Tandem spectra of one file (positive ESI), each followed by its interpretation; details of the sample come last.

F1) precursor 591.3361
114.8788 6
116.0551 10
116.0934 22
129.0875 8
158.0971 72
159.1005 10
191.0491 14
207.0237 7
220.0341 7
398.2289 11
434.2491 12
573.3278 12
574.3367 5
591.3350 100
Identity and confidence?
Losses from the precursor: H2O to 573.3278. By mass alone: 158.0971 C11H12N+. It comes off at 0.3 min.

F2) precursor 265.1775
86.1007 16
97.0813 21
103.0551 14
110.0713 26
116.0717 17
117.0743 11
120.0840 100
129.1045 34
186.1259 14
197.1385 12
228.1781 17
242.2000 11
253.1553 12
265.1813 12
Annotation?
By mass alone: 116.0717 C5H10NO2+. It comes off at 3.0 min.

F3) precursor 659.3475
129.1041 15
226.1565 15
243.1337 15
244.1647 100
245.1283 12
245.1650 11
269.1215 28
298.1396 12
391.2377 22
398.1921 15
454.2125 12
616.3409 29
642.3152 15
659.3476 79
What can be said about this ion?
Losses from the precursor: HNCO to 616.3409. It comes off at 3.1 min.

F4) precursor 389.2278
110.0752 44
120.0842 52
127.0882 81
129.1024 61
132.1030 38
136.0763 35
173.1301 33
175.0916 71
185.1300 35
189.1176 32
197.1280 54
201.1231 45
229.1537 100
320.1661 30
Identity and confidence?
By mass alone: 136.0763 C8H10NO+, 132.1030 C6H14NO2+. Often a marker: 136.0763 (tyrosine immonium); isomers are possible. It comes off at 3.1 min.

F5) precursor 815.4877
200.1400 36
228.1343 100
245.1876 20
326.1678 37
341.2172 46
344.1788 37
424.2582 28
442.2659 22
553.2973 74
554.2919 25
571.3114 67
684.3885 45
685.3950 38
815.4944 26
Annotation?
Best ion formula, uncertain: C37H67N8O12+. Estimated probability 0.56. It comes off at 4.4 min.

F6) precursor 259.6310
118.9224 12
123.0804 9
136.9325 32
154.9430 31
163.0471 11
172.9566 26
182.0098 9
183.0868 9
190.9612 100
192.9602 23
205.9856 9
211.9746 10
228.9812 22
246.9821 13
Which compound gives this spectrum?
Likely inorganic or metal-containing ion. A better scan would help confirm this. Estimated probability 0.78. It comes off at 6.8 min.

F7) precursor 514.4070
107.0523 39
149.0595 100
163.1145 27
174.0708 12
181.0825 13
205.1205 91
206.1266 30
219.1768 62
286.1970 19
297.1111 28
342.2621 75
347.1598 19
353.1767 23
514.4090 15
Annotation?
Best ion formula, uncertain: C29H56NO6+. Estimated probability 0.59. It comes off at 8.9 min.

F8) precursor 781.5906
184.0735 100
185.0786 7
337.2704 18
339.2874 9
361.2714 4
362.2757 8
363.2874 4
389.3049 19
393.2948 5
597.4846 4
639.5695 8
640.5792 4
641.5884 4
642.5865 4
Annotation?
Best ion formula, uncertain: C45H83NO7P+. The selected precursor is its M+1 isotope peak. Estimated probability 0.73. It comes off at 9.1 min.

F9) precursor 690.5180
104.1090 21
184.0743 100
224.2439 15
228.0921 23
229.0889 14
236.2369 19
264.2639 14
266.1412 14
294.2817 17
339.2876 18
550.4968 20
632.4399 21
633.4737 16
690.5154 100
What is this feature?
A weak lead: SM 32:2;O3, C37H73N2O7P, [M+H]+. The selected precursor is its M+1 isotope peak. Estimated probability 0.55. It comes off at 10.0 min.

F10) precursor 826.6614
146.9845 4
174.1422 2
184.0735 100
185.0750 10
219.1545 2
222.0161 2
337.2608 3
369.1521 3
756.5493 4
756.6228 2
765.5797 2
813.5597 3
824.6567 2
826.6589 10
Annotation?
C48H93NO7P+; most likely C48H92NO7P as [M+H]+. No structure assigned. Estimated probability 0.86. It comes off at 10.2 min.

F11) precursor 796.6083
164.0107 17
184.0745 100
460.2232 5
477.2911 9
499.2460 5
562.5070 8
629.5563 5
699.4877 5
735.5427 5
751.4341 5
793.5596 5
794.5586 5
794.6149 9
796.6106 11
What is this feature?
Best ion formula, uncertain: C46H85NO7P+. The selected precursor is its M+2 isotope peak. Estimated probability 0.68. It comes off at 11.2 min.

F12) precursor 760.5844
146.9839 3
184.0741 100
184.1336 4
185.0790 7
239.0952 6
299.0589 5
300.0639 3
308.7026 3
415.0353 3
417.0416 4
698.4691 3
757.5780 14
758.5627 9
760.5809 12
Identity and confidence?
C42H83NO8P+; most likely C42H82NO8P as [M+H]+. No structure assigned. Estimated probability 0.90. It comes off at 12.5 min.

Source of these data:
Organism: Homo sapiens
Instrument: maXis
Preparation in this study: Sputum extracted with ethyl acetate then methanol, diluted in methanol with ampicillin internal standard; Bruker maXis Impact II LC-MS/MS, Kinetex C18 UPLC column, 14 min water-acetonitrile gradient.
Extract: ethyl acetate and methanol
Method: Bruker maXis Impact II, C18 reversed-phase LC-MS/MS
Clinical group: cystic fibrosis
Material: sputum
Data set: Longitudinal CF Sputum Samples
